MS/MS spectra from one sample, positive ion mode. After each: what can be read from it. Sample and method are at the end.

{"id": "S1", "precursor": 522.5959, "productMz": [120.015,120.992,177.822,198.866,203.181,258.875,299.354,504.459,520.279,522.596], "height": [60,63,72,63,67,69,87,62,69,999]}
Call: Best ion formula, uncertain: C36H76N+. RT 632 s.

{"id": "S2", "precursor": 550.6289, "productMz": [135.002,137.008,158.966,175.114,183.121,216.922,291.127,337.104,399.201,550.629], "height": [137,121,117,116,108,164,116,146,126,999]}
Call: Best ion formula, uncertain: C38H80N+. Much of the strong signal is not assigned to this ion. RT 668 s.

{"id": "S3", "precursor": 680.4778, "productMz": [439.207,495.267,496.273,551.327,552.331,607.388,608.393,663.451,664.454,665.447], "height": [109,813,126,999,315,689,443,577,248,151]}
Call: Best ion formula, uncertain: C42H67NO4P+. Class: Organic phosphoric acids and derivatives. (p = 0.75). RT 664 s.
Assigned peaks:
  663.451: C42H64O4P+ (loss of NH3)
  607.388: C38H56O4P+ (loss of C4H11N)
  551.327: C34H48O4P+ (loss of C8H19N)
  495.267: C30H40O4P+ (loss of C12H27N)
  439.207: C26H32O4P+

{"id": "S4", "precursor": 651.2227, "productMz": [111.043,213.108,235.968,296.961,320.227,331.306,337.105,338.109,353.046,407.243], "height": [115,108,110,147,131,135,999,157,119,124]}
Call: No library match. Formula: undetermined. RT 266 s.

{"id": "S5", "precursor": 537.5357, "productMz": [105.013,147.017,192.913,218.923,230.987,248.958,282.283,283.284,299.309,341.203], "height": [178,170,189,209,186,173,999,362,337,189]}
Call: Best ion formula, uncertain: C34H69N2O2+. A better scan would help confirm this. Much of the strong signal is not assigned to this ion. RT 764 s.

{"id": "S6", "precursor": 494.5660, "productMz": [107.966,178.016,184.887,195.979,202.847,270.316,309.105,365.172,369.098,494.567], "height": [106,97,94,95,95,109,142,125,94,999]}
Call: Best ion formula, uncertain: C34H72N+. RT 577 s.

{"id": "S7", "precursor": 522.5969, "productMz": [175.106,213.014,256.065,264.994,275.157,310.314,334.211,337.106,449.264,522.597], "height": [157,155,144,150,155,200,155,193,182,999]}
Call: Best ion formula, uncertain: C36H76N+. Much of the strong signal is not assigned to this ion. RT 689 s.

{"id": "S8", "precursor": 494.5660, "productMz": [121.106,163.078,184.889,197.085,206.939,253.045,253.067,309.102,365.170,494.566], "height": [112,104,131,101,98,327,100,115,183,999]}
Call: Best ion formula, uncertain: C34H72N+. A better scan would help confirm this. Much of the strong signal is not assigned to this ion. RT 576 s.

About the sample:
Organism or sample type: Porites
Acquired on: maXis
Study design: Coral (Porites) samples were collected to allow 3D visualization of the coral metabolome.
Run details: material: coral tissue
Title: 3D Coral Metabolomics
